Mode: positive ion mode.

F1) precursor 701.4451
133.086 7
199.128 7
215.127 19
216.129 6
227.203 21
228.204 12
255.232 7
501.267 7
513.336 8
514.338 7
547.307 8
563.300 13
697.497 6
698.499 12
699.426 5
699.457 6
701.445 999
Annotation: Ion formula probably C35H66NaO12+. This ion alone may not settle the call. Observed at 7.0 min.

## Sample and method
Organism or sample type: Homo sapiens
Mass spectrometer: maXis impact HD
Study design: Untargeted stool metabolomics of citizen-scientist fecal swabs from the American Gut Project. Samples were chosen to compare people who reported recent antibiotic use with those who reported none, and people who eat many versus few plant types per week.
Extract: 90% ethanol-water
Method: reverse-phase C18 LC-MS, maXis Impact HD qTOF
Material: stool (fecal swab)
Dataset: American Gut Phase 1 - Metabolomics
Repository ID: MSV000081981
